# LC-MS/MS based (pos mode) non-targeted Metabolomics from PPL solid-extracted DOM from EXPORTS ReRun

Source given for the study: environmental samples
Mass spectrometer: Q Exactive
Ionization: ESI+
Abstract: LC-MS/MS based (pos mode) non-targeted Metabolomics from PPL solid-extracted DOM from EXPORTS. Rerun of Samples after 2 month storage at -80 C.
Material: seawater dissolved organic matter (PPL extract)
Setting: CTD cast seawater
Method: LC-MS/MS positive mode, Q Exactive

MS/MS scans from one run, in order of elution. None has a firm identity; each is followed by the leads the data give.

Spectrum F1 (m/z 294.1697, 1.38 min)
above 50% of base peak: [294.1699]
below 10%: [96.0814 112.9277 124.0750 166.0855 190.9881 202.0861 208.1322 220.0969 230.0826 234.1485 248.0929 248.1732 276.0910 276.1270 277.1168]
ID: Best ion formula, uncertain: C16H24NO4+. A better scan would help confirm this.

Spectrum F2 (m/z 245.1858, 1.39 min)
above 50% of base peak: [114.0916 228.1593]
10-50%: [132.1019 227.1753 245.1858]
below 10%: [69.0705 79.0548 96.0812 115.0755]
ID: [M+H]+ of C12H24N2O3; best candidate, uncertain: N-(6-aminohexanoyl)-6-aminohexanoic acid, NCCCCCC(=O)NCCCCCC(=O)O. Class: Fatty Acyls.
Possible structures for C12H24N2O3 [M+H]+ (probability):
  0.59 N-(6-aminohexanoyl)-6-aminohexanoic acid, NCCCCCC(=O)NCCCCCC(=O)O
  0.41 other
Peaks:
  69.0705 C5H9+ (C7H16N2O3 lost)
  79.0548 C6H7+ (C6H18N2O3 lost)
  96.0812 C6H10N+ (C6H15NO3 lost)
  114.0916 C6H12NO+ (C6H13NO2 lost)
  115.0755 C6H11O2+ (C6H14N2O lost)
  132.1019 C6H14NO2+ (C6H11NO lost)
  227.1753 C12H23N2O2+ (H2O lost)
  228.1593 C12H22NO3+ (NH3 lost)
  245.1858 C12H25N2O3+ (precursor)

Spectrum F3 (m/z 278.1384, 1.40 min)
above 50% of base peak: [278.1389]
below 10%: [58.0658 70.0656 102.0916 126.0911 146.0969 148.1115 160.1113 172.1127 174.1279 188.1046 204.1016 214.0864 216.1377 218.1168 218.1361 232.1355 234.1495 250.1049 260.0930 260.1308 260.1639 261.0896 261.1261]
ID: Ion formula C15H20NO4+; adduct and structure open. A better scan would help confirm this.

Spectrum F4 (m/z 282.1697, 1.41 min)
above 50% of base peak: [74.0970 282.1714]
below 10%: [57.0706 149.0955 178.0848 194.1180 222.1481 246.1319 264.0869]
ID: C15H24NO4+; most likely C15H23NO4 as [M+H]+. No structure assigned.
Peaks:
  57.0706 C4H9+
  74.0970 C4H12N+
  194.1180 C11H16NO2+ (C4H8O2 lost)
  282.1714 C15H24NO4+ (precursor)

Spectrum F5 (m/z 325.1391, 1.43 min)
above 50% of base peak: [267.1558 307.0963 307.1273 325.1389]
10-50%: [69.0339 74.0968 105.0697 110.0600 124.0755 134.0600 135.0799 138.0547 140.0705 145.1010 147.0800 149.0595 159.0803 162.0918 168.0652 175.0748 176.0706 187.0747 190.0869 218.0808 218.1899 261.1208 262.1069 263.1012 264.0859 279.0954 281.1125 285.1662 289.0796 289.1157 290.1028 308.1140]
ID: Best ion formula, uncertain: C15H21N2O6+. A better scan would help confirm this.

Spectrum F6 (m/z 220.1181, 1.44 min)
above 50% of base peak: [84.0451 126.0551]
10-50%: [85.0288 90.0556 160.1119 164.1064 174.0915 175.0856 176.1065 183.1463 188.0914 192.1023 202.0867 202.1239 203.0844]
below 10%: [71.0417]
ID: C9H18NO5+; most likely C9H17NO5 as [M+H]+. No structure assigned.
Possible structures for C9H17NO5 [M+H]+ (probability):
  0.17 5-amino-2-(hydroxymethyl)-6-prop-2-enoxyoxane-3,4-diol, C=CCOC1OC(CO)C(O)C(O)C1N
  0.11 2-amino-5-(2,2-dimethyl-1,3-dioxolan-4-yl)oxolane-3,4-diol, CC1(C)OCC(C2OC(N)C(O)C2O)O1
  0.08 COC1OC2COC(C)OC2C(O)C1N
  0.04 CC1(C)OC2OC(C(N)CO)C(O)C2O1
  0.60 other
Peaks:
  84.0451 C4H6NO+ (C5H12O4 lost)
  85.0288 C4H5O2+ (C5H13NO3 lost)
  90.0556 C3H8NO2+ (C6H10O3 lost)
  126.0551 C6H8NO2+ (C3H10O3 lost)
  188.0914 C8H14NO4+ (CH4O lost)

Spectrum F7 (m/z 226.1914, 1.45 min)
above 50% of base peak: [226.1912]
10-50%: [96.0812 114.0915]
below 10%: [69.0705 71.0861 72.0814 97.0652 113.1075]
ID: C12H24N3O+; most likely C12H23N3O as [M+H]+. No structure assigned.
Peaks:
  69.0705 C5H9+ (C7H15N3O lost)
  71.0861 C5H11+ (C7H13N3O lost)
  72.0814 C4H10N+ (C8H14N2O lost)
  96.0812 C6H10N+ (C6H14N2O lost)
  97.0652 C6H9O+ (C6H15N3 lost)
  113.1075 C6H13N2+ (C6H11NO lost)
  114.0915 C6H12NO+ (C6H12N2 lost)
  226.1912 C12H24N3O+ (precursor)

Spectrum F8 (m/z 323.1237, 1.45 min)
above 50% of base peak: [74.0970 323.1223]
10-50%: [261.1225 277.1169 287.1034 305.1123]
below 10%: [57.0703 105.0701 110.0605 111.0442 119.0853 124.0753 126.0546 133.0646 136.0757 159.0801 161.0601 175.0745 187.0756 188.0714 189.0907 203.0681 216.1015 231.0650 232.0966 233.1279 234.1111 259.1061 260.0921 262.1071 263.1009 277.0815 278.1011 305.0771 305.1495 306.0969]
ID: Neutral losses: NH3 to 306.0969, 2 H2O to 287.1034. Fragments with one fitting formula: 136.0757 C8H10NO+, 111.0442 C6H7O2+, 110.0605 C6H8NO+, 105.0701 C8H9+, 74.0970 C4H12N+, 57.0703 C4H9+. No formula scored well. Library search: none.

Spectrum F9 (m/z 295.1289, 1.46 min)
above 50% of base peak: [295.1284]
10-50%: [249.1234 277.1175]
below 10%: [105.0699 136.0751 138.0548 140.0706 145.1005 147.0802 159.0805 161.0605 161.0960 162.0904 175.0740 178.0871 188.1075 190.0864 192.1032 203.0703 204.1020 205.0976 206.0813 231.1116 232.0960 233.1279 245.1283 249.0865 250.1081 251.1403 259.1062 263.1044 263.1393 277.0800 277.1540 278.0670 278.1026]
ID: Best ion formula, uncertain: C14H19N2O5+.

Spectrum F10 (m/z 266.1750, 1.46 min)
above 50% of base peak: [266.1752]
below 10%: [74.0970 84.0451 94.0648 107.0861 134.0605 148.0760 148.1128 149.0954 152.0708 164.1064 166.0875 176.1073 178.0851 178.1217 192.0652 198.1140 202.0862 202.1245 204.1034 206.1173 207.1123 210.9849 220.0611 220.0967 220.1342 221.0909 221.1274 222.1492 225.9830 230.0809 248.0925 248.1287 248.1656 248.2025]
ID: C15H24NO3+; most likely C15H23NO3 as [M+H]+. No structure assigned.

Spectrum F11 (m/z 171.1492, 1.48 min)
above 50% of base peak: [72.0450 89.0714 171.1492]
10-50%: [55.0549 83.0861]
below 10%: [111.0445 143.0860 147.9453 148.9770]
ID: C9H19N2O+; most likely C9H18N2O as [M+H]+. No structure assigned.
Possible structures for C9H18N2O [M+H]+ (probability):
  0.14 3-Cyclohexyl-1,1-dimethylurea, CN(C)C(=O)NC1CCCCC1
  0.86 other
Peaks:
  55.0549 C4H7+ (C5H12N2O lost)
  72.0450 C3H6NO+ (C6H13N lost)
  83.0861 C6H11+ (C3H8N2O lost)
  89.0714 C3H9N2O+ (C6H10 lost)
  171.1492 C9H19N2O+ (precursor)

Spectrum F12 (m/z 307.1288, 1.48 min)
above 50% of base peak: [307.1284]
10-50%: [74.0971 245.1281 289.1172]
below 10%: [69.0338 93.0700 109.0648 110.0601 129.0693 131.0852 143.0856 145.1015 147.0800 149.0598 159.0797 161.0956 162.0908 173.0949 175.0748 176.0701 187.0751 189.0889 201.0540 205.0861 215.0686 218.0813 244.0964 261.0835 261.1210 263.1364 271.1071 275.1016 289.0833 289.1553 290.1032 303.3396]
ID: Best ion formula, uncertain: C15H19N2O5+.

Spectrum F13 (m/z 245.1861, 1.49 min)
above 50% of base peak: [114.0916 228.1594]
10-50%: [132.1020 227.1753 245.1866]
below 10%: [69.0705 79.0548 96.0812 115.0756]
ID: [M+H]+ of C12H24N2O3; best candidate, uncertain: N-(6-aminohexanoyl)-6-aminohexanoic acid, NCCCCCC(=O)NCCCCCC(=O)O. Class: Fatty Acyls.
Possible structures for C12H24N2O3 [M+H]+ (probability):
  0.59 N-(6-aminohexanoyl)-6-aminohexanoic acid, NCCCCCC(=O)NCCCCCC(=O)O
  0.41 other
Peaks:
  69.0705 C5H9+ (C7H16N2O3 lost)
  79.0548 C6H7+ (C6H18N2O3 lost)
  96.0812 C6H10N+ (C6H15NO3 lost)
  114.0916 C6H12NO+ (C6H13NO2 lost)
  115.0756 C6H11O2+ (C6H14N2O lost)
  132.1020 C6H14NO2+ (C6H11NO lost)
  227.1753 C12H23N2O2+ (H2O lost)
  228.1594 C12H22NO3+ (NH3 lost)
  245.1866 C12H25N2O3+ (precursor)

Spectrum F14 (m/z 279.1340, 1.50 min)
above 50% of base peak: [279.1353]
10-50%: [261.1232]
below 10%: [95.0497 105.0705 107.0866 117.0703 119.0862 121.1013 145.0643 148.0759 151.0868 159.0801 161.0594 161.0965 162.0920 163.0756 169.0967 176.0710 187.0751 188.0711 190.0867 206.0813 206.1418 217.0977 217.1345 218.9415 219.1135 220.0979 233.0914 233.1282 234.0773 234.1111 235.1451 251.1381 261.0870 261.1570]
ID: Best ion formula, uncertain: C14H19N2O4+.
Peaks:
  95.0497 C6H7O+ (C8H12N2O3 lost)
  105.0705 C8H9+ (C6H10N2O4 lost)
  107.0866 C8H11+ (C6H8N2O4 lost)
  117.0703 C9H9+ (C5H10N2O4 lost)
  119.0862 C9H11+ (C5H8N2O4 lost)
  121.1013 C9H13+ (C5H6N2O4 lost)
  145.0643 C10H9O+ (C4H10N2O3 lost)
  148.0759 C9H10NO+ (C5H9NO3 lost)
  151.0868 C8H11N2O+ (C6H8O3 lost)
  159.0801 C11H11O+ (C3H8N2O3 lost)
  161.0594 C10H9O2+ (C4H10N2O2 lost)
  161.0965 C11H13O+ (C3H6N2O3 lost)
  162.0920 C10H12NO+ (C4H7NO3 lost)
  163.0756 C10H11O2+ (C4H8N2O2 lost)
  169.0967 C8H13N2O2+ (C6H6O2 lost)
  176.0710 C10H10NO2+ (C4H9NO2 lost)
  187.0751 C12H11O2+ (C2H8N2O2 lost)
  188.0711 C11H10NO2+ (C3H9NO2 lost)
  190.0867 C11H12NO2+ (C3H7NO2 lost)
  206.0813 C11H12NO3+ (C3H7NO lost)
  206.1418 C12H18N2O+•
  217.0977 C12H13N2O2+ (C2H6O2 lost)
  217.1345 C13H17N2O+ (CH2O3 lost)
  219.1135 C12H15N2O2+ (C2H4O2 lost)
  220.0979 C12H14NO3+ (C2H5NO lost)
  233.1282 C13H17N2O2+ (CH2O2 lost)
  234.0773 C12H12NO4+ (C2H7N lost)
  235.1451 C13H19N2O2+ (CO2 lost)
  261.1232 C14H17N2O3+ (H2O lost)
  279.1353 C14H19N2O4+ (precursor)

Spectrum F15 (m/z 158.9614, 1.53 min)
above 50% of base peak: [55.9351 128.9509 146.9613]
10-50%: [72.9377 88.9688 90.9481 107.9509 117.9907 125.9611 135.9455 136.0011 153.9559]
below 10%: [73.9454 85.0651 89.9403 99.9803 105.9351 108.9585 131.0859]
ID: Reads as inorganic or metal-containing ion.

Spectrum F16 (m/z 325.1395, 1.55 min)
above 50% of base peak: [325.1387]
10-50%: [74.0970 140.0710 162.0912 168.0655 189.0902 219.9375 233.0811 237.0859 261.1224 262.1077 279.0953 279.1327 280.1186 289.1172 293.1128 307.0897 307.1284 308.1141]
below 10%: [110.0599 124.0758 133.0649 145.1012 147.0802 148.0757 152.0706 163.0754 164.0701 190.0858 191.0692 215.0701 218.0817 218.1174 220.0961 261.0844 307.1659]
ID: Best ion formula, uncertain: C15H21N2O6+.
